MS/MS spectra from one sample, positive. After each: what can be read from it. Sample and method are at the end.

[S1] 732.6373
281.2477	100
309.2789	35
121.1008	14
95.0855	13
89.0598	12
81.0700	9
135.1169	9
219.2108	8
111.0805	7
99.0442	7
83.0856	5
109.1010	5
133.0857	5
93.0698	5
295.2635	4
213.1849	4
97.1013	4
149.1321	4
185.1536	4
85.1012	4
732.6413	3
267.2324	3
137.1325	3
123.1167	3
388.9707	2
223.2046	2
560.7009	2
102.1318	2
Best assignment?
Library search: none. Candidate ion formulas, none certain: C42H86NO8+, score 0.53. If C42H86NO8+: main product ions: 309.2789 C20H37O2+, 295.2635 C19H35O2+, 281.2477 C18H33O2+, 219.2108 C16H27+, 213.1849 C13H25O2+, 149.1321 C11H17+, 135.1169 C10H15+, 121.1008 C9H13+, 111.0805 C7H11O+, 109.1010 C8H13+, 99.0442 C5H7O2+, 97.1013 C7H13+, 95.0855 C7H11+, 93.0698 C7H9+, 83.0856 C6H11+, 81.0700 C6H9+. RT 9.2 min.

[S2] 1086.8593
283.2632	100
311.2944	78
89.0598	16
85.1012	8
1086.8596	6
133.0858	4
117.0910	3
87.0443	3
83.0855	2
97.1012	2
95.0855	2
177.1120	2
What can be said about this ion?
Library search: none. Formula: undetermined. Fragments with one fitting formula: 89.0598 C4H9O2+, 85.1012 C6H13+. Possible markers: 89.0598 (polyethylene glycol unit). RT 9.3 min.

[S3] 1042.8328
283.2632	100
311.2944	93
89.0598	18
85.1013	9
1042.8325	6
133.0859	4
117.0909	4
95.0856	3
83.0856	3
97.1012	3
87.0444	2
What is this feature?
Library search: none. Formula: undetermined. Fragments with one fitting formula: 89.0598 C4H9O2+, 85.1013 C6H13+. Possible markers: 89.0598 (polyethylene glycol unit). RT 9.4 min.

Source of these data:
Species named by the depositors: Homo sapiens
Mass spectrometer: Q Exactive
Setting: house
Extract: ethanol
Material: surface swab
Project: Homechem LCMS data
Accession: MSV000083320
